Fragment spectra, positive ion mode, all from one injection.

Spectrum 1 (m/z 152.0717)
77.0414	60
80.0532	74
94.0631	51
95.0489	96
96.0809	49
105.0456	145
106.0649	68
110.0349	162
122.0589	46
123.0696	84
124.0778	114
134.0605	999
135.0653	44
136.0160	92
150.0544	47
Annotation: Tentatively pyridoxine, Cc1ncc(CO)c(CO)c1O (C8H11NO3, [M+H-H2O]+). Another ion of the same compound would help confirm this. Estimated probability 0.51. Elutes at 21 s.
Annotated peaks: 95.0489 = C6H7O+ loss of C2H3NO | 96.0809 = C6H10N+ loss of C2O2 | 106.0649 = C7H8N+ loss of CH2O2 | 134.0605 = C8H8NO+ loss of H2O

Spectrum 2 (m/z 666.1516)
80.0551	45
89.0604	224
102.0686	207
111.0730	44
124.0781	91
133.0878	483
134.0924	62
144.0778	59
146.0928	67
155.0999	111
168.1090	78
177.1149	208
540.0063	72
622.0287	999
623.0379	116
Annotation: Low-mass fragments fit 146.0928 C5H12N3O2+, 133.0878 C6H13O3+, 89.0604 C4H9O2+. No confident formula. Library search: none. Elutes at 316 s.

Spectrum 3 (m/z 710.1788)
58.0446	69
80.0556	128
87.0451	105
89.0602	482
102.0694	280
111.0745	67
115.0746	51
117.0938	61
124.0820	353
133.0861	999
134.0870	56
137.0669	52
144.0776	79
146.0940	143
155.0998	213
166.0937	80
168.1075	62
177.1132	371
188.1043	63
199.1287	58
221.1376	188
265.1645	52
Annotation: Low-mass fragments fit 89.0602 C4H9O2+, 87.0451 C4H7O2+. No confident formula. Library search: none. Elutes at 319 s.

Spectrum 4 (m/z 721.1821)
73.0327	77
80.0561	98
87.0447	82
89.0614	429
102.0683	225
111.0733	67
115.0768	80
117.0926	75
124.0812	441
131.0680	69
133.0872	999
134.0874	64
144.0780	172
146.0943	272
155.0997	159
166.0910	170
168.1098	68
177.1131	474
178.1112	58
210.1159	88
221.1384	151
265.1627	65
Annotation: Low-mass fragments fit 133.0872 C6H13O3+, 117.0926 C6H13O2+, 115.0768 C6H11O2+, 87.0447 C4H7O2+. No confident formula. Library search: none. Elutes at 319 s.

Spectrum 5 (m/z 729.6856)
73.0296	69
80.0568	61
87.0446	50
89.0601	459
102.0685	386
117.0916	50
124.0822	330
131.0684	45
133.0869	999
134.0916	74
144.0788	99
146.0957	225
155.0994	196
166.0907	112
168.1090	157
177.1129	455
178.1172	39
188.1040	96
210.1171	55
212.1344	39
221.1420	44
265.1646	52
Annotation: Low-mass fragments fit 89.0601 C4H9O2+, 87.0446 C4H7O2+, 73.0296 C3H5O2+. No confident formula. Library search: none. Elutes at 320 s.

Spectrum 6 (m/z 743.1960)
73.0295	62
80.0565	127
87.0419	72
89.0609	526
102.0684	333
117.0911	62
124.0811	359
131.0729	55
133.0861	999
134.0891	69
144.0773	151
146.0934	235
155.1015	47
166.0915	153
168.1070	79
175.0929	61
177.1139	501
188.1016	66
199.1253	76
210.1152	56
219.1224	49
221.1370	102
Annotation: Low-mass fragments fit 144.0773 C5H10N3O2+, 89.0609 C4H9O2+, 73.0295 C3H5O2+. No confident formula. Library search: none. Elutes at 320 s.

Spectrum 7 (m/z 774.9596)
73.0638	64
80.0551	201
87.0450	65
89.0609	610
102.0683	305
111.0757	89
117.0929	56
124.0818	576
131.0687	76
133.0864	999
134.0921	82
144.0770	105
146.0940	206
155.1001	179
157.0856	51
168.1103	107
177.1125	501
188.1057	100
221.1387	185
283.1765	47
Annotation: Low-mass fragments fit 144.0770 C5H10N3O2+, 89.0609 C4H9O2+, 87.0450 C4H7O2+. No confident formula. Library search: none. Elutes at 323 s.

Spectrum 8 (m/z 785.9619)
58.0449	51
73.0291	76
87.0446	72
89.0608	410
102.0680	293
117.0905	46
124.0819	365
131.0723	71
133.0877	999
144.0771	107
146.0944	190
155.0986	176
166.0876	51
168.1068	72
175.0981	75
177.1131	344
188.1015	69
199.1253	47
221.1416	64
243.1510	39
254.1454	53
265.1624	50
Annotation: Low-mass fragments fit 144.0771 C5H10N3O2+, 133.0877 C6H13O3+, 89.0608 C4H9O2+, 87.0446 C4H7O2+, 73.0291 C3H5O2+. No confident formula. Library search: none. Elutes at 323 s.

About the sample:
MS platform: maXis
Run type: blank
Method: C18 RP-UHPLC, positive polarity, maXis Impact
Title: GFOP - Food - Plate9 complex
Keywords: Global FoodOmics, GFOP, food, complex, metabolome, microbiome
